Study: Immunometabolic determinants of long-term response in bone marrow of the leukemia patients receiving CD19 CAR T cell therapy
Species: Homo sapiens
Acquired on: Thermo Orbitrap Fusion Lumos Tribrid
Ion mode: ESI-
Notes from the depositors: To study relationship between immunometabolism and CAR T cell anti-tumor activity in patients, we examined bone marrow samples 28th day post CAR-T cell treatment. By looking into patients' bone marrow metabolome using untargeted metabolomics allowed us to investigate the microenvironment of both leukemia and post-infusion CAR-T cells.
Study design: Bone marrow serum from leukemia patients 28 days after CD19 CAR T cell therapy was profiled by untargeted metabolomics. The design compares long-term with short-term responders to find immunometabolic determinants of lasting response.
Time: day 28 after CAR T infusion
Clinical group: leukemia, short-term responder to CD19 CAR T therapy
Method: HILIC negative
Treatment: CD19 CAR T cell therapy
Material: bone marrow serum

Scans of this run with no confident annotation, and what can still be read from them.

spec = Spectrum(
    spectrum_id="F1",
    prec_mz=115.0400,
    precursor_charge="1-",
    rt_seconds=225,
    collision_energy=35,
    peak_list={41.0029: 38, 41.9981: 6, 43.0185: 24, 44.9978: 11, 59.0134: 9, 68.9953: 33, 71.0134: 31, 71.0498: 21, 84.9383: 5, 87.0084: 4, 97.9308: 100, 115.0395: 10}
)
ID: Mass differences fit CO2 to 71.0498. Ion formula C5H7O3-; adduct and structure open.

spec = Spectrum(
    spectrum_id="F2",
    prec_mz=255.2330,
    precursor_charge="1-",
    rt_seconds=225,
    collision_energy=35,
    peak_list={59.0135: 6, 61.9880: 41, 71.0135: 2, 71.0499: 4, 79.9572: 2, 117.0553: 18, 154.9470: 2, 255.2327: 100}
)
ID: Ion formula C16H31O2-; adduct and structure open. May be an in-source fragment.

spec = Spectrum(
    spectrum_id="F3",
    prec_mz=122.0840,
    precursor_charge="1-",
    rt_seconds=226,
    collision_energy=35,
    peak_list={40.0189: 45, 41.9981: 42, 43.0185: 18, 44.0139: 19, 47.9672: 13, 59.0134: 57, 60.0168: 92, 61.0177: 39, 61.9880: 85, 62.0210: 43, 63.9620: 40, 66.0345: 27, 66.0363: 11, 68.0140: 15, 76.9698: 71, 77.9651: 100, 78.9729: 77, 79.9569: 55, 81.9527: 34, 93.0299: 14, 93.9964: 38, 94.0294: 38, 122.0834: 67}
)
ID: By mass alone: 66.0345 C4H4N-. Formula: undetermined. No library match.

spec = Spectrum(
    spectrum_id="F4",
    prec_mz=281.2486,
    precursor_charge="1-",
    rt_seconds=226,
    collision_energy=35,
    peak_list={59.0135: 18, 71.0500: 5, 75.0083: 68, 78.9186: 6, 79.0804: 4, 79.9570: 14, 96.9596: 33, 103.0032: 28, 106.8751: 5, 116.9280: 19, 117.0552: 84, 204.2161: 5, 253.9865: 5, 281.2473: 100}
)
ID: Tentative composition C18H33O2-. Some main peaks are unassigned, so the spectrum may be mixed.

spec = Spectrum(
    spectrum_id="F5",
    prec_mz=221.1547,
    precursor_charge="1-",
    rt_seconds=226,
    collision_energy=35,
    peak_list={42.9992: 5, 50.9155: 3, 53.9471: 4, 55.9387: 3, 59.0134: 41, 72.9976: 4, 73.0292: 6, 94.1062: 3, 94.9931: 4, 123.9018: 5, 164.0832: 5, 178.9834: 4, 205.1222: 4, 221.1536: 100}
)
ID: Likely formula C14H22O2 ([M-H]-, ion C14H21O2-). This scan alone may not settle the call. Confidence 0.93.
Candidates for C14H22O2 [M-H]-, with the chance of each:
  2,5-Di-tert-butylhydroquinone, CC(C)(C)c1cc(O)c(C(C)(C)C)cc1O: 0.32
  2,6-Di-tert-butylhydroquinone, CC(C)(C)c1cc(O)cc(C(C)(C)C)c1O: 0.27
  none of these: 0.41

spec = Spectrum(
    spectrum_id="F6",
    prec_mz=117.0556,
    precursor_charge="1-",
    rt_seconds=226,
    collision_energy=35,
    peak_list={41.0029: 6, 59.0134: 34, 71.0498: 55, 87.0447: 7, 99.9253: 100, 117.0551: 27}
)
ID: Mass differences fit CH2O2 to 71.0498. Ion formula C5H9O3-; adduct and structure open.

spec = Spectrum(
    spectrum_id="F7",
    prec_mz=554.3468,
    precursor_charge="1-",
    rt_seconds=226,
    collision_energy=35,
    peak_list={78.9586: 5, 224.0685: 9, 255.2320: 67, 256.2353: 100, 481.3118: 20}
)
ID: Ion formula C26H53NO9P-; adduct and structure open. Some main peaks are unassigned, so the spectrum may be mixed.

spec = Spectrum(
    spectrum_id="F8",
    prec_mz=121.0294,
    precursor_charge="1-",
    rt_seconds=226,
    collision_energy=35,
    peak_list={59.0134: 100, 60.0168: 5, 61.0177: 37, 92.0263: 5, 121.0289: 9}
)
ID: Likely formula C7H6O2 ([M-H]-, ion C7H5O2-).

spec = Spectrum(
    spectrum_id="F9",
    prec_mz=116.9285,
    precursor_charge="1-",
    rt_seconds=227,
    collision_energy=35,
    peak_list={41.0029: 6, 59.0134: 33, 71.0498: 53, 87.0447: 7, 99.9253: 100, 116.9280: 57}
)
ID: Formula: undetermined. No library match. The spectrum may be mixed.

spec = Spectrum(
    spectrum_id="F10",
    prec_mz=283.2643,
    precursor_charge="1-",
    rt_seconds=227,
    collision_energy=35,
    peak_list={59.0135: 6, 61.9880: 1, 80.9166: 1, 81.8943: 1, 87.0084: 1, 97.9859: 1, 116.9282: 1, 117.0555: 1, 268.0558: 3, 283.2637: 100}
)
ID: Ion formula C18H35O2-; adduct and structure open. May be an in-source fragment.

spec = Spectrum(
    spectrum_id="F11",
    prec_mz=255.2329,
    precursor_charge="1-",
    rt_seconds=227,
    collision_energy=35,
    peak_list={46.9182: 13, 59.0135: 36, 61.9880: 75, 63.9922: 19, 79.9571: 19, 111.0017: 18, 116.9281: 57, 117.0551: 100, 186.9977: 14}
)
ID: Ion formula C16H31O2-; adduct and structure open. May be an in-source fragment. Some main peaks are unassigned, so the spectrum may be mixed.

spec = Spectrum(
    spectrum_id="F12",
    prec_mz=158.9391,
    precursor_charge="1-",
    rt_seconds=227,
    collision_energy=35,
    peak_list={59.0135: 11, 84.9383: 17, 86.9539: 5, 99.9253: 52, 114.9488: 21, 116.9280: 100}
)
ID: Likely inorganic or metal-containing ion. Confidence 0.80.

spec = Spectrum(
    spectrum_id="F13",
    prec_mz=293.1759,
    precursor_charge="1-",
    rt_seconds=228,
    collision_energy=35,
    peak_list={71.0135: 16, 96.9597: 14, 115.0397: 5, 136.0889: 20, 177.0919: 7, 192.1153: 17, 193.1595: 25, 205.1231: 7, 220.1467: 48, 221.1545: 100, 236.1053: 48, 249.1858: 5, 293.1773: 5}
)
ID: Likely CC(C)(C)C1=CC(O)(CCC(=O)O)C=C(C(C)(C)C)C1=O or a close isomer (C17H26O4, [M-H]-). Confidence 0.83.
Candidates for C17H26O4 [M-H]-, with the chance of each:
  CC(C)(C)C1=CC(O)(CCC(=O)O)C=C(C(C)(C)C)C1=O: 0.48
  none of these: 0.52

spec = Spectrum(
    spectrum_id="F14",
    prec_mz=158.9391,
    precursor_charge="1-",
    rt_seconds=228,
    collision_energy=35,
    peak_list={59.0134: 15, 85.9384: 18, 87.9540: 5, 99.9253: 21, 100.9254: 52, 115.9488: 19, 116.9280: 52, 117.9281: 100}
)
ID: Likely inorganic or metal-containing ion. Confidence 0.80.

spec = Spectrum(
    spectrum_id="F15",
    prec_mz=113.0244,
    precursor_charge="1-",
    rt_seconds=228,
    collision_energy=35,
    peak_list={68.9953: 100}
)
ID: Likely formula C5H6O3 ([M-H]-, ion C5H5O3-). Some main peaks are unassigned, so the spectrum may be mixed. The spectrum may be mixed.

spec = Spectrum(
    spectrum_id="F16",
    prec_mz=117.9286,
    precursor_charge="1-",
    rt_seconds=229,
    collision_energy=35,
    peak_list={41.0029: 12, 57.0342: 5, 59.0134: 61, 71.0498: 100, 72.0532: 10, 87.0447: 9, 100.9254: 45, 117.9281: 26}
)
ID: Formula: undetermined. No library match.
